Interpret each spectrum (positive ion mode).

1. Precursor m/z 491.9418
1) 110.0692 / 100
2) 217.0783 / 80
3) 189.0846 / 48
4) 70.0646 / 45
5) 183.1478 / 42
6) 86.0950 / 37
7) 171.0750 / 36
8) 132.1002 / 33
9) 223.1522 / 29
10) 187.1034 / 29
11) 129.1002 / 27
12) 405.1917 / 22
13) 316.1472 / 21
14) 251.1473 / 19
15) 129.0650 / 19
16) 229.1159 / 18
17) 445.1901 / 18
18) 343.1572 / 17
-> Fragments with one fitting formula: 86.0950 C5H12N+, 70.0646 C4H8N+. Possible markers: 86.0950 (leucine or isoleucine immonium), 70.0646 (proline immonium). RT 4.5 min.

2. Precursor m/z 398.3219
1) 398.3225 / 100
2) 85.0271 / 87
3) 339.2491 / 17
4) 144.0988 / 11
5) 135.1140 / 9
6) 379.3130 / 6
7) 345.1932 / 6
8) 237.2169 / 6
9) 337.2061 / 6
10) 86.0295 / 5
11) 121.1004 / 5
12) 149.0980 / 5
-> Composition C23H44NO4+; not identified further. Likely class: Fatty Acyls. A better scan would help confirm this. RT 6.5 min.
Peaks: m/z 398.3225 precursor | m/z 339.2491 C20H35O4+ (loss of C3H9N) | m/z 121.1004 C9H13+ | m/z 85.0271 C4H5O2+

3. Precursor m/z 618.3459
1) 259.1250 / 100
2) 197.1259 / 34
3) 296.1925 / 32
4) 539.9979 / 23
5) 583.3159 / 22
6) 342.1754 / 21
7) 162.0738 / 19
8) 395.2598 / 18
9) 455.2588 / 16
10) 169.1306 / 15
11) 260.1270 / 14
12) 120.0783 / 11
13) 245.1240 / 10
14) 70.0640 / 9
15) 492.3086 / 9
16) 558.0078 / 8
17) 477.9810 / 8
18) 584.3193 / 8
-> Best ion formula, uncertain: C26H48N7O10+. This spectrum alone may not be enough to confirm it. RT 4.3 min.
Peaks: m/z 492.3086 C20H42N7O7+ (loss of C6H6O3) | m/z 296.1925 C10H26N5O5+ | m/z 259.1250 C6H19N4O7+ | m/z 245.1240 C9H17N4O4+ | m/z 70.0640 C4H8N+

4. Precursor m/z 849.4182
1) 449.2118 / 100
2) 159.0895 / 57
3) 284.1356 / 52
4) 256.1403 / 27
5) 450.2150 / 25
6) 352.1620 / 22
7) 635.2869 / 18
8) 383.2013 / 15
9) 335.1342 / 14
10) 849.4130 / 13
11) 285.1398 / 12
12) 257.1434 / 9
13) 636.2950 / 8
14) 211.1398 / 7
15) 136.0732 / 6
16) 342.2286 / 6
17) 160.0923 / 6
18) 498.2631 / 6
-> Best ion formula, uncertain: C47H57N6O9+. RT 4.7 min.
Peaks: m/z 849.4130 precursor | m/z 635.2869 C37H39N4O6+ | m/z 211.1398 C6H19N4O4+ | m/z 159.0895 C10H11N2+

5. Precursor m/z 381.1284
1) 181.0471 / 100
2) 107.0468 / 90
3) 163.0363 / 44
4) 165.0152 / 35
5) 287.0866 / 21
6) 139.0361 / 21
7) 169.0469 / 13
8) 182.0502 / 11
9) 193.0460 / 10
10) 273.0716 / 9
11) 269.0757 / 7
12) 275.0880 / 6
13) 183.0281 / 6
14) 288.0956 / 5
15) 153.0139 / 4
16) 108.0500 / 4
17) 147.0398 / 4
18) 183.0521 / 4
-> No annotation. RT 5.4 min.

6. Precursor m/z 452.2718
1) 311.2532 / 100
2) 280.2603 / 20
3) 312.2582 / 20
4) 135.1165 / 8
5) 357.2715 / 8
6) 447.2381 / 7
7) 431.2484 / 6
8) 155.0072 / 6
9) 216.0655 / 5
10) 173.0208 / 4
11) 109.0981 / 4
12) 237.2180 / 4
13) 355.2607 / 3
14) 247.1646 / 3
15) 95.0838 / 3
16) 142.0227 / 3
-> Precursor loses C2H8NO4P to 311.2532. Fragments with one fitting formula: 135.1165 C10H15+. RT 6.1 min.

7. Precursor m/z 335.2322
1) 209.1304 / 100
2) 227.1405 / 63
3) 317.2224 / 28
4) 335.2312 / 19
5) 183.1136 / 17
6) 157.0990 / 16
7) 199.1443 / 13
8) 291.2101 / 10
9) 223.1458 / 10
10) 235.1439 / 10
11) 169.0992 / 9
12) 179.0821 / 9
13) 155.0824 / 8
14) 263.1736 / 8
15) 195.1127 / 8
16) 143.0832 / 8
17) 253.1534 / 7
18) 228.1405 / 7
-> Precursor loses H2O to 317.2224. Candidate ion formulas, none certain: C19H31N2O3+ (score 0.85, explains 89%); C17H36O4P+ (score 0.10, explains 80%). Top candidate: [M+H]+ of C19H30N2O3. Under C19H31N2O3+: peaks explained: 317.2224 C19H29N2O2+, 263.1736 C15H23N2O2+, 253.1534 C13H21N2O3+, 235.1439 C13H19N2O2+, 227.1405 C16H19O+, 223.1458 C17H19+, 209.1304 C16H17+, 199.1443 C10H19N2O2+, 195.1127 C10H15N2O2+, 183.1136 C9H15N2O2+, 179.0821 C9H11N2O2+, 169.0992 C13H13+, 157.0990 C12H13+, 155.0824 C7H11N2O2+. RT 4.9 min.

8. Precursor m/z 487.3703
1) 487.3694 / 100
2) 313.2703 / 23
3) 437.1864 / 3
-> Best ion formula, uncertain: C29H52NaO4+. This ion alone may not settle the call. RT 6.5 min.
Peaks: m/z 487.3694 precursor | m/z 313.2703 C19H37O3+ (loss of C10H15NaO)

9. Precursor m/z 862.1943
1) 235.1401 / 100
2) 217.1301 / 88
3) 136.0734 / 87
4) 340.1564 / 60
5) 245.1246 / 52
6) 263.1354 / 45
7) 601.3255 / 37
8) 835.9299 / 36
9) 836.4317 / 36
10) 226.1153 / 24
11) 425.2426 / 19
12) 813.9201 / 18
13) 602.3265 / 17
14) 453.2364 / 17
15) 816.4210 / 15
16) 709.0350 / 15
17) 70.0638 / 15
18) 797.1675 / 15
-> Fragments with one fitting formula: 70.0638 C4H8N+. RT 4.6 min.

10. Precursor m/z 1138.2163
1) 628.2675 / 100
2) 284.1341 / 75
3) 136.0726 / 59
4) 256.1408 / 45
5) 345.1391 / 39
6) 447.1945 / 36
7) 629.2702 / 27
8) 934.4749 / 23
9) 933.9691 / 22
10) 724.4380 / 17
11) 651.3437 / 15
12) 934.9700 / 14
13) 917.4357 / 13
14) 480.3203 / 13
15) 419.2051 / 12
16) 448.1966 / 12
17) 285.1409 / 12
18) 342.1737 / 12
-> Unknown. RT 5.0 min.

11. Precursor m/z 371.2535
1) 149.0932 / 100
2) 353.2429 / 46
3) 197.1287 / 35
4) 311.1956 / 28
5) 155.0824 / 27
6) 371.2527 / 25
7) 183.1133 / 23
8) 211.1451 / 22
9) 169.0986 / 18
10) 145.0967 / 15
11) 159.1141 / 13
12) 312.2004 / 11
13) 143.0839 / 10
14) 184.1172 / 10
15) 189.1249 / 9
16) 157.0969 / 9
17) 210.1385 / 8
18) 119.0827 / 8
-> Precursor loses H2O to 353.2429. Candidate ion formulas, none certain: C22H36NaO3+ (score 0.12, explains 89%). RT 6.3 min.

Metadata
Sample origin: Mus musculus
Acquired on: impact
Study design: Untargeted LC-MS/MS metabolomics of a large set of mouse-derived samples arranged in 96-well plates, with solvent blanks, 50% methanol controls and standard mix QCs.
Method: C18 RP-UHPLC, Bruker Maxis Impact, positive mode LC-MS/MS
Keywords: GNPS, Metabolomics, mus musculus
